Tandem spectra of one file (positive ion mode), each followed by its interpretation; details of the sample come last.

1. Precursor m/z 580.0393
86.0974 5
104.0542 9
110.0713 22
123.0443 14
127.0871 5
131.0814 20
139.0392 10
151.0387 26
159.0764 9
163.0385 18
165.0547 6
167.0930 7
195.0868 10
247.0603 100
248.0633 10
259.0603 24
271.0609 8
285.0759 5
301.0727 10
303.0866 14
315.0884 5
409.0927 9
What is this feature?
Small ions: 139.0392 C7H7O3+, 123.0443 C7H7O2+. Observed at 201 s.

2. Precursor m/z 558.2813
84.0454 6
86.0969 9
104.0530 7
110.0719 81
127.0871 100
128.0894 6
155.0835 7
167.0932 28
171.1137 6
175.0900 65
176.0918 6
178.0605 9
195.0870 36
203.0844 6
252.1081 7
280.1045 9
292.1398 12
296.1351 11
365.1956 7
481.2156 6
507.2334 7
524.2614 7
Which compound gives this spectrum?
Small ions: 127.0871 C6H11N2O+, 86.0969 C5H12N+, 84.0454 C4H6NO+. Observed at 201 s.

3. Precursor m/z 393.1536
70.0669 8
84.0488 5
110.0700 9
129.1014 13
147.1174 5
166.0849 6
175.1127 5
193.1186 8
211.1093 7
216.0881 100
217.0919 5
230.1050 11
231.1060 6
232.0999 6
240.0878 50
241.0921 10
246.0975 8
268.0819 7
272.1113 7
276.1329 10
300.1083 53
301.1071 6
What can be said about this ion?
Tentatively COC(=O)NC(C(=O)OC)C(O)Cc1c(C)nc2n(C)c3nc[nH]c3c(=O)n12 (C16H20N6O6, [M+H]+). Observed at 196 s.
Fragment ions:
- 300.1083 C14H14N5O3+ loss of C2H7NO3
- 276.1329 C14H18N3O3+ loss of C2H3N3O3
- 272.1113 C12H18NO6+ loss of C4H3N5
- 230.1050 C13H14N2O2+•
- 216.0881 C10H10N5O+ loss of C6H11NO5
- 147.1174 C11H15+
- 129.1014 C6H13N2O+
- 110.0700 C5H8N3+
Possible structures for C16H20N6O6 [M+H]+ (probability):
- COC(=O)NC(C(=O)OC)C(O)Cc1c(C)nc2n(C)c3nc[nH]c3c(=O)n12 0.62
- COC(=O)NC(CC(O)c1c(C)nc2n(C)c3nc[nH]c3c(=O)n12)C(=O)OC (in silico) 0.03
- something else 0.35

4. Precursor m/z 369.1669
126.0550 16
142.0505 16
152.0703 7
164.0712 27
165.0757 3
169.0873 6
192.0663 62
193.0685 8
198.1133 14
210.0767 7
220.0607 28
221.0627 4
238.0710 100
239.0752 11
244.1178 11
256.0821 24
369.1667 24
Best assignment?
Ion C17H25N2O7+, likely [M+H]+ of C17H24N2O7; structure open. Likely class: Carboxylic acids and derivatives. Observed at 199 s.
Fragment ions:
- 369.1667 C17H25N2O7+ (precursor)
- 256.0821 C11H14NO6+ loss of C6H11NO
- 244.1178 C11H18NO5+ loss of C6H7NO2
- 238.0710 C11H12NO5+ loss of C6H13NO2
- 220.0607 C11H10NO4+ loss of C6H15NO3
- 210.0767 C10H12NO4+ loss of C7H13NO3
- 198.1133 C10H16NO3+ loss of C7H9NO4
- 192.0663 C10H10NO3+ loss of C7H15NO4
- 164.0712 C9H10NO2+
- 152.0703 C8H10NO2+
- 142.0505 C6H8NO3+
- 126.0550 C6H8NO2+

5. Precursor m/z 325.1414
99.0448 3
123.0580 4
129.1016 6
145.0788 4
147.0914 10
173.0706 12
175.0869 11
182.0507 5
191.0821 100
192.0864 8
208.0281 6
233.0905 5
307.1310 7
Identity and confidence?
[M+H]+ of C15H20N2O6, probably Quinoxalinedione + 2Methyl +, Cc1cc2[nH]c(=O)c(=O)n(CC(O)C(O)C(O)CO)c2cc1C. Likely class: Diazanaphthalenes. Observed at 195 s.
Fragment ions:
- 233.0905 C12H13N2O3+ loss of C3H8O3
- 191.0821 C10H11N2O2+ loss of C5H10O4
- 175.0869 C10H11N2O+ loss of C5H10O5
- 173.0706 C10H9N2O+ loss of C5H12O5
- 147.0914 C9H11N2+ loss of C6H10O6
- 129.1016 C6H13N2O+ loss of C9H8O5
Possible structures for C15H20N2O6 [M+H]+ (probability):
- Quinoxalinedione + 2Methyl +, Cc1cc2[nH]c(=O)c(=O)n(CC(O)C(O)C(O)CO)c2cc1C 0.78
- Cc1cc2[nH]c(=O)c(=O)[nH]c2c(CC(O)C(O)C(O)CO)c1C 0.05
- something else 0.17

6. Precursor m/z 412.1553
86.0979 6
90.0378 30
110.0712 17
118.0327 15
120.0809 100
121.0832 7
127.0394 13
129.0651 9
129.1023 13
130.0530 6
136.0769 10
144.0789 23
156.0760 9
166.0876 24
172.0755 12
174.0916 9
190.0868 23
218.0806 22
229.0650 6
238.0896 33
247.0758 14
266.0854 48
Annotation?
Small ions: 156.0760 C6H10N3O2+, 129.0651 C5H9N2O2+, 127.0394 C6H7O3+, 120.0809 C8H10N+. Possible markers: 120.0809 (phenylalanine immonium). Observed at 198 s.

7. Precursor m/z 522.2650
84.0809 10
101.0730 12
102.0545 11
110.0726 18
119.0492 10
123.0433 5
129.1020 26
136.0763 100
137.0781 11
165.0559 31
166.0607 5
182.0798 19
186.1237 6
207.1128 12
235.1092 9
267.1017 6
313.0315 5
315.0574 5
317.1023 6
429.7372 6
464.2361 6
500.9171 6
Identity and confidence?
Small ions: 136.0763 C8H10NO+, 102.0545 C4H8NO2+, 84.0809 C5H10N+. Possible markers: 136.0763 (tyrosine immonium). Observed at 198 s.

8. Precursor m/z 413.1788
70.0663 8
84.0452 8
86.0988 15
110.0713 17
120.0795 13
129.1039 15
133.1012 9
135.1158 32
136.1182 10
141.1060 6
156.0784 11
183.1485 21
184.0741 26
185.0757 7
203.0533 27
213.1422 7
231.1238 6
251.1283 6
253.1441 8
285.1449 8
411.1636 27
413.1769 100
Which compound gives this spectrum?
Losses from the precursor: C6H10O5 to 251.1283. Small ions: 133.1012 C10H13+, 84.0452 C4H6NO+. Possible markers: 84.0452 (glutamate or glutamine fragment). Observed at 202 s.

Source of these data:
Source given for the study: food metagenome
MS platform: maXis
Preparation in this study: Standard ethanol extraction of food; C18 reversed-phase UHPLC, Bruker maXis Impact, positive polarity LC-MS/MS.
Run details: method: C18 RP-UHPLC, maXis Impact, positive LC-MS/MS; extract: ethanol
Project: GFOP - Food - Plate13 complex
